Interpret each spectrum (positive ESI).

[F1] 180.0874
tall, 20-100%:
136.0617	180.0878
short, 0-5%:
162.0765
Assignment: Tentative composition C7H10N5O+. (p = 0.61). It comes off at 18 s.
Ranked candidates for C7H9N5O [M+H]+: 2-(6-aminopurin-9-yl)ethanol, Nc1ncnc2c1ncn2CCO (0.29) | 2-(6-imino-7H-purin-1-yl)ethanol, N=c1c2[nH]cnc2ncn1CCO (0.11) | not listed (0.60)
Assigned peaks: m/z 136.0617 C5H6N5+ (C2H4O lost) | m/z 162.0765 C7H8N5+ (H2O lost) | m/z 180.0878 C7H10N5O+ (precursor)

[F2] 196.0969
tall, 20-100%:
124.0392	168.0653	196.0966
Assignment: Likely formula C10H14NO3 ([M]+, ion C10H14NO3+). (p = 0.84). It comes off at 24 s.
Ranked candidates for C10H14NO3 [M]+: CCOC(=O)c1ccc[n+](CCO)c1 (in silico) (0.17) | CCOC(=O)c1cc[n+](CCO)cc1 (in silico) (0.04) | not listed (0.79)
Assigned peaks: m/z 124.0392 C6H6NO2+ (C4H8O lost) | m/z 168.0653 C8H10NO3+ (C2H4 lost) | m/z 196.0966 C10H14NO3+ (precursor)

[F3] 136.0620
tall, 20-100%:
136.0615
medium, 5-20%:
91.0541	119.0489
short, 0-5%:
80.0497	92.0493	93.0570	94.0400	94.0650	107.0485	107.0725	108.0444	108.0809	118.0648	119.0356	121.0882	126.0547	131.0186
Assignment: The ion is C5H6N5+. It comes off at 27 s.

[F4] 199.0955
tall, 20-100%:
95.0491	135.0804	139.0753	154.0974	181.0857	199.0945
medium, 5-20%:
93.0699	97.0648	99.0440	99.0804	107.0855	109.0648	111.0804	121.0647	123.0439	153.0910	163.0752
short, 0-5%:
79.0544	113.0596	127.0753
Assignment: Likely formula C10H14O4 ([M+H]+, ion C10H15O4+). (p = 0.85). It comes off at 40 s.
Assigned peaks: m/z 79.0544 C6H7+ | m/z 93.0699 C7H9+ | m/z 95.0491 C6H7O+ | m/z 97.0648 C6H9O+ | m/z 99.0440 C5H7O2+ | m/z 99.0804 C6H11O+ | m/z 107.0855 C8H11+ (C2H4O4 lost) | m/z 109.0648 C7H9O+ (C3H6O3 lost) | m/z 111.0804 C7H11O+ (C3H4O3 lost) | m/z 113.0596 C6H9O2+ (C4H6O2 lost) | m/z 121.0647 C8H9O+ (C2H6O3 lost) | m/z 123.0439 C7H7O2+ (C3H8O2 lost) | m/z 135.0804 C9H11O+ (CH2O2 + H2O lost) | m/z 139.0753 C8H11O2+ (C2H4O2 lost) | m/z 153.0910 C9H13O2+ (CH2O2 lost) | m/z 163.0752 C10H11O2+ (2 H2O lost) | m/z 181.0857 C10H13O3+ (H2O lost) | m/z 199.0945 C10H15O4+ (precursor)

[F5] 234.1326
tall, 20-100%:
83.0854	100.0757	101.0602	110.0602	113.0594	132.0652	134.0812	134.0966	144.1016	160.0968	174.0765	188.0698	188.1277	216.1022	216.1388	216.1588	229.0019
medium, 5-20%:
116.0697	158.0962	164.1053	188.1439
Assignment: Tentative composition C10H20NO5+. This scan alone may not settle the call. (p = 0.82). It comes off at 43 s.
Assigned peaks: m/z 83.0854 C6H11+ | m/z 100.0757 C5H10NO+ | m/z 101.0602 C5H9O2+ | m/z 110.0602 C6H8NO+ | m/z 113.0594 C6H9O2+ | m/z 116.0697 C5H10NO2+ | m/z 132.0652 C5H10NO3+ | m/z 134.0812 C5H12NO3+ | m/z 134.0966 C9H12N+ | m/z 144.1016 C7H14NO2+ (C3H6O3 lost) | m/z 160.0968 C7H14NO3+ (C3H6O2 lost) | m/z 174.0765 C7H12NO4+ (C3H8O lost) | m/z 188.1277 C9H18NO3+ (CH2O2 lost)

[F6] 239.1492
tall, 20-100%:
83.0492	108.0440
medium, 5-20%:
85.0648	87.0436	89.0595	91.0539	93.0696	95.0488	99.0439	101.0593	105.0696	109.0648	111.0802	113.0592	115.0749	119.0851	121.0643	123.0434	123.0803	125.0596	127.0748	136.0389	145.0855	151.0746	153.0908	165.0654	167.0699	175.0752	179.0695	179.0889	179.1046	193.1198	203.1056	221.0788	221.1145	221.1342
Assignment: [M+H]+ of C10H22O6, probably pentaethylene glycol, OCCOCCOCCOCCOCCO. This scan alone may not settle the call. (p = 0.71). It comes off at 44 s.
Ranked candidates for C10H22O6 [M+H]+: pentaethylene glycol, OCCOCCOCCOCCOCCO (0.71) | not listed (0.29)
Assigned peaks: m/z 83.0492 C5H7O+ | m/z 85.0648 C5H9O+ | m/z 87.0436 C4H7O2+ | m/z 89.0595 C4H9O2+ (*CCOCCO) | m/z 91.0539 C7H7+ | m/z 93.0696 C7H9+ | m/z 95.0488 C6H7O+ | m/z 99.0439 C5H7O2+ | m/z 101.0593 C5H9O2+ | m/z 105.0696 C8H9+ | m/z 109.0648 C7H9O+ | m/z 111.0802 C7H11O+ | m/z 113.0592 C6H9O2+ | m/z 115.0749 C6H11O2+ | m/z 119.0851 C9H11+ | m/z 121.0643 C8H9O+ | m/z 123.0434 C7H7O2+ | m/z 123.0803 C8H11O+ | m/z 125.0596 C7H9O2+ | m/z 127.0748 C7H11O2+ | m/z 145.0855 C7H13O3+ (C3H10O3 lost) | m/z 151.0746 C9H11O2+ (CH12O4 lost) | m/z 153.0908 C9H13O2+ (CH10O4 lost)

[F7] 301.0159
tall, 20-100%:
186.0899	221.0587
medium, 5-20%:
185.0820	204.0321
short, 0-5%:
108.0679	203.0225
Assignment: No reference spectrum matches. Tentative formulas, best first: C10H10ClN4O3S+, score 0.34. Neutral losses: SO3 to 221.0587. It comes off at 45 s.

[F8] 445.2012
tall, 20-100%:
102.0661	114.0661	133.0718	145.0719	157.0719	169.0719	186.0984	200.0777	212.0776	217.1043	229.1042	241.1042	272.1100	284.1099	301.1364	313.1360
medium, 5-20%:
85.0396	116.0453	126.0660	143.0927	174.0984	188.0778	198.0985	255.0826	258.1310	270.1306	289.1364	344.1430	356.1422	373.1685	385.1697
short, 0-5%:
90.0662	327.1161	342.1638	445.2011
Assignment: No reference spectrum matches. Tentative formulas, best first: C21H29N6O3S+, score 0.13. Low-mass fragments fit 126.0660 C5H8N3O+, 85.0396 C3H5N2O+. It comes off at 45 s.

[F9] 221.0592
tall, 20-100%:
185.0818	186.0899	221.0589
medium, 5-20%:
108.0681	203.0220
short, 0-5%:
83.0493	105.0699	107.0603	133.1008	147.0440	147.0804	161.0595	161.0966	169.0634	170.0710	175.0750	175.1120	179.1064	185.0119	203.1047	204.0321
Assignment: Likely formula C10H9ClN4 ([M+H]+, ion C10H10ClN4+). This scan alone may not settle the call. (p = 0.84). It comes off at 45 s.
Assigned peaks: m/z 107.0603 C6H7N2+ | m/z 108.0681 C6H8N2+• | m/z 185.0818 C10H9N4+ (HCl lost) | m/z 186.0899 C10H10N4+• | m/z 204.0321 C10H7ClN3+ (NH3 lost) | m/z 221.0589 C10H10ClN4+ (precursor)

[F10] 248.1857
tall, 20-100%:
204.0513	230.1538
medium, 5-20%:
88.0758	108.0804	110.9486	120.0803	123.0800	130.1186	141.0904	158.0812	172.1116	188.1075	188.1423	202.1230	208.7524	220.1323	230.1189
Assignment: Tentative composition C12H26NO4+. This scan alone may not settle the call. It comes off at 48 s.

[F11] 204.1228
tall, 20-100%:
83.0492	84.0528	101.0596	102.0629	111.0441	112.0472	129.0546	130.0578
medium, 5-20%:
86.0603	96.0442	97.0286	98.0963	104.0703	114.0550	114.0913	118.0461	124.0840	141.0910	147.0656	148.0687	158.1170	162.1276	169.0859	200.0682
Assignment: Tentative composition C9H18NO4+. It comes off at 52 s.

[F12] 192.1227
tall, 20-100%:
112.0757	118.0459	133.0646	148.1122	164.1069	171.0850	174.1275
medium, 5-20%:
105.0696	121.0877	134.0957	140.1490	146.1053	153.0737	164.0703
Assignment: The ion is C8H18NO4+. This scan alone may not settle the call. It comes off at 54 s.

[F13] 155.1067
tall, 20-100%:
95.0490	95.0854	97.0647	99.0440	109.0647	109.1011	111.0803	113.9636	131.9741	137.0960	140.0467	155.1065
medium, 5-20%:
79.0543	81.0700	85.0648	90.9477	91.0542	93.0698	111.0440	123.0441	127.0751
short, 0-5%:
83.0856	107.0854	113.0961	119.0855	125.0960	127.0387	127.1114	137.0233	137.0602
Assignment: Likely formula C9H14O2 ([M+H]+, ion C9H15O2+). (p = 0.85). It comes off at 55 s.
Assigned peaks: m/z 79.0543 C6H7+ (C3H8O2 lost) | m/z 81.0700 C6H9+ (C3H6O2 lost) | m/z 83.0856 C6H11+ (C3H4O2 lost) | m/z 85.0648 C5H9O+ (C4H6O lost) | m/z 91.0542 C7H7+ (C2H8O2 lost) | m/z 93.0698 C7H9+ (C2H6O2 lost) | m/z 95.0490 C6H7O+ (C3H8O lost) | m/z 95.0854 C7H11+ (C2H4O2 lost) | m/z 97.0647 C6H9O+ (C3H6O lost) | m/z 99.0440 C5H7O2+ (C4H8 lost) | m/z 107.0854 C8H11+ (CH4O2 lost) | m/z 109.0647 C7H9O+ (C2H6O lost) | m/z 109.1011 C8H13+ (CH2O2 lost) | m/z 111.0440 C6H7O2+ (C3H8 lost) | m/z 111.0803 C7H11O+ (C2H4O lost) | m/z 113.0961 C7H13O+ (C2H2O lost) | m/z 119.0855 C9H11+ (2 H2O lost) | m/z 127.0751 C7H11O2+ (C2H4 lost) | m/z 137.0960 C9H13O+ (H2O lost) | m/z 155.1065 C9H15O2+ (precursor)

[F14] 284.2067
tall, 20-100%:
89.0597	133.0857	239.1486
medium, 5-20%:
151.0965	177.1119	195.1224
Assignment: [M+NH4]+ of C12H26O6; best candidate, uncertain: 3,6,9,12,15-Pentaoxaheptadecan-1-ol, CCOCCOCCOCCOCCOCCO. Likely class: Organooxygen compounds. (p = 0.55). It comes off at 56 s.
Ranked candidates for C12H26O6 [M+NH4]+: 3,6,9,12,15-Pentaoxaheptadecan-1-ol, CCOCCOCCOCCOCCOCCO (0.55) | not listed (0.45)
Assigned peaks: m/z 89.0597 C4H9O2+ | m/z 133.0857 C6H13O3+ | m/z 151.0965 C6H15O4+ | m/z 195.1224 C8H19O5+ (C4H11NO lost) | m/z 239.1486 C10H23O6+ (C2H7N lost)

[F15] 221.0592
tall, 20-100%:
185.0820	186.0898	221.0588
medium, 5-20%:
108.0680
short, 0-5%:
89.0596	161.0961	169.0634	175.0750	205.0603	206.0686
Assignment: Likely formula C10H9ClN4 ([M+H]+, ion C10H10ClN4+). This scan alone may not settle the call. (p = 0.89). It comes off at 57 s.
Ranked candidates for C10H9ClN4 [M+H]+: 4-N-(6-chloropyridazin-3-yl)benzene-1,4-diamine, Nc1ccc(Nc2ccc(Cl)nn2)cc1 (0.26) | 4-N-(5-chloropyrimidin-2-yl)benzene-1,4-diamine, Nc1ccc(Nc2ncc(Cl)cn2)cc1 (0.04) | Nc1ccc(Nc2nccc(Cl)n2)cc1 (in silico) (0.03) | not listed (0.67)
Assigned peaks: m/z 108.0680 C6H8N2+• | m/z 185.0820 C10H9N4+ (HCl lost) | m/z 186.0898 C10H10N4+• | m/z 221.0588 C10H10ClN4+ (precursor)

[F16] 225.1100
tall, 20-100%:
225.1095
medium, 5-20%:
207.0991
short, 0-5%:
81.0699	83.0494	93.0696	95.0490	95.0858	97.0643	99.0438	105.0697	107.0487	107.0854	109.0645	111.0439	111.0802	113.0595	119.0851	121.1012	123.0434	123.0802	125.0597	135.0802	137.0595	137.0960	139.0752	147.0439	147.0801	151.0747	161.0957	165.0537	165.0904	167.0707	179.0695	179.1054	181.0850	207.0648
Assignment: Tentative composition C10H18NaO4+. This scan alone may not settle the call. (p = 0.76). It comes off at 58 s.
Assigned peaks: m/z 81.0699 C6H9+ | m/z 83.0494 C5H7O+ | m/z 93.0696 C7H9+ | m/z 95.0490 C6H7O+ | m/z 95.0858 C7H11+ | m/z 97.0643 C6H9O+ | m/z 99.0438 C5H7O2+ | m/z 105.0697 C8H9+ | m/z 107.0487 C7H7O+ | m/z 107.0854 C8H11+ | m/z 109.0645 C7H9O+ | m/z 111.0439 C6H7O2+ | m/z 111.0802 C7H11O+ | m/z 113.0595 C6H9O2+ | m/z 119.0851 C9H11+ | m/z 121.1012 C9H13+ | m/z 123.0434 C7H7O2+ | m/z 123.0802 C8H11O+ | m/z 125.0597 C7H9O2+ | m/z 135.0802 C9H11O+ (CH7NaO3 lost) | m/z 137.0595 C8H9O2+ (C2H9NaO2 lost) | m/z 137.0960 C9H13O+ (CH5NaO3 lost) | m/z 139.0752 C8H11O2+ (C2H7NaO2 lost) | m/z 147.0801 C10H11O+ (H7NaO3 lost) | m/z 151.0747 C9H11O2+ (CH7NaO2 lost) | m/z 165.0904 C10H13O2+ (H5NaO2 lost) | m/z 207.0991 C10H16NaO3+ (H2O lost) | m/z 225.1095 C10H18NaO4+ (precursor)

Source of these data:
Species named by the depositors: Homo sapiens
Mass spectrometer: Q Exactive
Sample: material: surface swab; setting: house; extract: ethanol
Study: Homechem LCMS data
MassIVE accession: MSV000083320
